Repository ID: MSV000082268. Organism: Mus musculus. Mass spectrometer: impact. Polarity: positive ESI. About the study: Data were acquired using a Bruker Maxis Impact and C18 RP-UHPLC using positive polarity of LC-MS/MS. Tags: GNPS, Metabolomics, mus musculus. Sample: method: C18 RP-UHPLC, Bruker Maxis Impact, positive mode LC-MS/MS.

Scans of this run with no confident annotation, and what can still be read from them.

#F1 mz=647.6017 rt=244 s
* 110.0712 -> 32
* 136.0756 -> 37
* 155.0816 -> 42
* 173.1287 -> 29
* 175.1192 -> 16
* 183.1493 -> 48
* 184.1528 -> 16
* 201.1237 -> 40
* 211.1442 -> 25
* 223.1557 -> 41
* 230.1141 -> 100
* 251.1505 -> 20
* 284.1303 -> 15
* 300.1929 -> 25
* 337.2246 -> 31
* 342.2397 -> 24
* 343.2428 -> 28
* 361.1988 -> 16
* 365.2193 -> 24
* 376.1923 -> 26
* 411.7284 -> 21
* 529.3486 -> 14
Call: No confident match or formula.

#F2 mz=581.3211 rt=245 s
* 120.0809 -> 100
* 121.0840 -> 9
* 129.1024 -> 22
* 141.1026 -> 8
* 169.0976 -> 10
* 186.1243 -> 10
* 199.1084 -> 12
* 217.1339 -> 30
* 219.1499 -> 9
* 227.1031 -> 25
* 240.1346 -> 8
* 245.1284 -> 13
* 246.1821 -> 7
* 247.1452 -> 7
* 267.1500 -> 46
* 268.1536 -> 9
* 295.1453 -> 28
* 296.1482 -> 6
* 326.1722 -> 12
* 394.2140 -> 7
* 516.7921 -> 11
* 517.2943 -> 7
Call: Low-mass fragments fit 120.0809 C8H10N+. Possible markers: 120.0809 (phenylalanine immonium).

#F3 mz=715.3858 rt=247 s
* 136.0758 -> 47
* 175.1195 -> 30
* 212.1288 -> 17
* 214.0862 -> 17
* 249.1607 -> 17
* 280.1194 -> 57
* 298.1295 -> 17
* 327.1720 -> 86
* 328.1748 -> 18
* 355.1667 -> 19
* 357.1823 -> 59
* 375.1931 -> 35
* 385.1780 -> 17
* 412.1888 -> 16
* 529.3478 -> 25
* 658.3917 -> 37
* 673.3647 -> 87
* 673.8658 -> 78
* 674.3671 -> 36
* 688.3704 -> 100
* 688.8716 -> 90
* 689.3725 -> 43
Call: Precursor loses HCN to 688.3704.

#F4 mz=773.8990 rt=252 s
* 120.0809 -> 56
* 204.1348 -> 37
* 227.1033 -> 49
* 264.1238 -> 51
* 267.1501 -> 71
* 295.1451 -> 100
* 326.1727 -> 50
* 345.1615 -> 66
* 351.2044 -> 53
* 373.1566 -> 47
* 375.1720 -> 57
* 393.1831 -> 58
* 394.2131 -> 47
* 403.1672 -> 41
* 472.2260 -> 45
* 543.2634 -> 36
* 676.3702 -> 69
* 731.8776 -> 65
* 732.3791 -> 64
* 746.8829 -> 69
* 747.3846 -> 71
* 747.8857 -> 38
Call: Precursor loses HCN to 746.8829. Low-mass fragments fit 120.0809 C8H10N+. Possible markers: 120.0809 (phenylalanine immonium).

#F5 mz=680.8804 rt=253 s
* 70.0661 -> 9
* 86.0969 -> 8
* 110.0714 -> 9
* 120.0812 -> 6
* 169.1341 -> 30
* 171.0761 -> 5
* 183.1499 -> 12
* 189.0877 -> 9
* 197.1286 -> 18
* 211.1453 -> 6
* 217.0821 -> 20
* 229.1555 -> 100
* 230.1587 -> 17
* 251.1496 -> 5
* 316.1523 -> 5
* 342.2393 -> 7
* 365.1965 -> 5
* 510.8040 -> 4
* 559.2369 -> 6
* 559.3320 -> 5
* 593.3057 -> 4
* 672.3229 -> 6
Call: Low-mass fragments fit 120.0812 C8H10N+, 86.0969 C5H12N+, 70.0661 C4H8N+.

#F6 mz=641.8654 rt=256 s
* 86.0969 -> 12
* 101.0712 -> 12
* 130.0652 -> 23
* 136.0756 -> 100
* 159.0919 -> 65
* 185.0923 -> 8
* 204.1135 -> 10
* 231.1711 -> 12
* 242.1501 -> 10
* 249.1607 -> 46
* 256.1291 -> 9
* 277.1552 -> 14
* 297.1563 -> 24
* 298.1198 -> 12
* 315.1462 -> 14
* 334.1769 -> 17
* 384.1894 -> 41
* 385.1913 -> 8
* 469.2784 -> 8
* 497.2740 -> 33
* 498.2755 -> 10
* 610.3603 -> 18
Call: Low-mass fragments fit 130.0652 C9H8N+, 101.0712 C4H9N2O+, 86.0969 C5H12N+. Possible markers: 130.0652 (indole methylene).

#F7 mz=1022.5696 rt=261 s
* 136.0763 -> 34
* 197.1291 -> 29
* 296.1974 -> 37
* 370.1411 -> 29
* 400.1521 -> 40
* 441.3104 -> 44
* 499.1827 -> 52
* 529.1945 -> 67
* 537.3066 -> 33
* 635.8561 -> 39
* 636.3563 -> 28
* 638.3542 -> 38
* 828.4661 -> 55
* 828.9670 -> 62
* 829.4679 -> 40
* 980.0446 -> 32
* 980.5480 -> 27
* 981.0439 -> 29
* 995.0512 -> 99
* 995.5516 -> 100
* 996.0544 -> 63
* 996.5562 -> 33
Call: Precursor loses HCN to 995.5516.

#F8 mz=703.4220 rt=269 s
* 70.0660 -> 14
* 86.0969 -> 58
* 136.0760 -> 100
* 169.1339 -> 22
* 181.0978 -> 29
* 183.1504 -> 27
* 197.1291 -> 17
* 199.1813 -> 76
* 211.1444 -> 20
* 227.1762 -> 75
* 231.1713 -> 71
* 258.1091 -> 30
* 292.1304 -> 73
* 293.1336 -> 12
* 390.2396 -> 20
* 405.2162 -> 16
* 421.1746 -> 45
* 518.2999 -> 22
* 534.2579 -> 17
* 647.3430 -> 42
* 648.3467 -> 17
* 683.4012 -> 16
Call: Low-mass fragments fit 86.0969 C5H12N+, 70.0660 C4H8N+. Possible markers: 86.0969 (leucine or isoleucine immonium).

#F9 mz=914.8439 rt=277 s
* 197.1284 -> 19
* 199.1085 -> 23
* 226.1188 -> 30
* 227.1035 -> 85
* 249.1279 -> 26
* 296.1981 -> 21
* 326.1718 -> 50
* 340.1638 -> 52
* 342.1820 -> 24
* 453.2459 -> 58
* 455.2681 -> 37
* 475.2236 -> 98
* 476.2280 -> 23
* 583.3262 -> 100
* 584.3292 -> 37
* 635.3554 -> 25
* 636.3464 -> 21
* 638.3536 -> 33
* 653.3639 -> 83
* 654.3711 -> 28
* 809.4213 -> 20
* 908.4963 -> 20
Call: No annotation.

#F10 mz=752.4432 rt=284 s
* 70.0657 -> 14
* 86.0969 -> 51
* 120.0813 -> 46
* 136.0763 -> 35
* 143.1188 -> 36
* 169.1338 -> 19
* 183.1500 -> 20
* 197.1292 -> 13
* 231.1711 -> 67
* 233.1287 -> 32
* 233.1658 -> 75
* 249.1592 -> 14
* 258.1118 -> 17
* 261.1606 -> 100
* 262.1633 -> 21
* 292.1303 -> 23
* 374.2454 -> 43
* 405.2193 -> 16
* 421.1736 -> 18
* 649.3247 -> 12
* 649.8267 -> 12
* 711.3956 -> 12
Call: Low-mass fragments fit 120.0813 C8H10N+, 86.0969 C5H12N+, 70.0657 C4H8N+. Possible markers: 120.0813 (phenylalanine immonium), 86.0969 (leucine or isoleucine immonium).

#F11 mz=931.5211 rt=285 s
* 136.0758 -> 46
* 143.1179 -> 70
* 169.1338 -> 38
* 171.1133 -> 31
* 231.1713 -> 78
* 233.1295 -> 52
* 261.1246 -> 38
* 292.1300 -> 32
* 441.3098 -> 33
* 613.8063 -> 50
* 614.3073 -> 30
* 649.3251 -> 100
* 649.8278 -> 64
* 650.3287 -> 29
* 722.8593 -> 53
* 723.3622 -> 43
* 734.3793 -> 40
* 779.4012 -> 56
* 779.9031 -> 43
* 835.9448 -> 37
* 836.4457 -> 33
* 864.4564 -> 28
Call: No confident match or formula.

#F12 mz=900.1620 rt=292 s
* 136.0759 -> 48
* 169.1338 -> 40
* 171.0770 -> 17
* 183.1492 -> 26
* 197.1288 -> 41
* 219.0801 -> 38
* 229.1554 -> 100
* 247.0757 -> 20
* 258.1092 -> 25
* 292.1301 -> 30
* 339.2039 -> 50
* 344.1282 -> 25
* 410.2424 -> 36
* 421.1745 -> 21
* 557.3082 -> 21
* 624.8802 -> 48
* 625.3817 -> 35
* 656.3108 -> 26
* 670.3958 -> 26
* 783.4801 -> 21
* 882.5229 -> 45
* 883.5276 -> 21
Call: Unknown.

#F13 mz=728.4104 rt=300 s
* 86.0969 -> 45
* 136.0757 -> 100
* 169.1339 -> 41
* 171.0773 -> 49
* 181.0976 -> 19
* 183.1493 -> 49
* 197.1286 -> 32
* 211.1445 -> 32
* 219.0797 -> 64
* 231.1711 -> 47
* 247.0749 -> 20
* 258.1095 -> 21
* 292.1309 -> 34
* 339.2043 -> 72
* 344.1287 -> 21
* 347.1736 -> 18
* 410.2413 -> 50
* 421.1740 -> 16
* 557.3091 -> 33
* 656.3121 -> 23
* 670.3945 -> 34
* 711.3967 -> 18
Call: Low-mass fragments fit 86.0969 C5H12N+. Possible markers: 86.0969 (leucine or isoleucine immonium).

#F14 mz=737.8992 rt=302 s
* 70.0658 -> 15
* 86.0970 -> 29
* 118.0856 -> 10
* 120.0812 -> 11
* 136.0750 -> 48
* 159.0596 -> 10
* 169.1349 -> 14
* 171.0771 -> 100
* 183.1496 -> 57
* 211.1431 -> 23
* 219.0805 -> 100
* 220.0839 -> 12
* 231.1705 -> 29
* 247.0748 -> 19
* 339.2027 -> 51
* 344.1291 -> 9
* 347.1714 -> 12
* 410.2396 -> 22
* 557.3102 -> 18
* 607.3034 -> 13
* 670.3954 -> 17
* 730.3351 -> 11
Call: Low-mass fragments fit 169.1349 C9H17N2O+, 120.0812 C8H10N+, 118.0856 C5H12NO2+, 86.0970 C5H12N+, 70.0658 C4H8N+. Possible markers: 86.0970 (leucine or isoleucine immonium), 70.0658 (proline immonium).

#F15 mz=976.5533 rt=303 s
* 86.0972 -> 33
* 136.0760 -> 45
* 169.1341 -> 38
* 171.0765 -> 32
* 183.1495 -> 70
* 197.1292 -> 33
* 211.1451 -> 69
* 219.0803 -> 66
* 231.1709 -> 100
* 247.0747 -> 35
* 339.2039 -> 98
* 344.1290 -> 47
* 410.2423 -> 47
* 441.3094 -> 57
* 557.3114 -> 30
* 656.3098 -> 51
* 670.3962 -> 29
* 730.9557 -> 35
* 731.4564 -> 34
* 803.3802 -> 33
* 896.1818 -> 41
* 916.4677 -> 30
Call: Low-mass fragments fit 86.0972 C5H12N+. Possible markers: 86.0972 (leucine or isoleucine immonium).
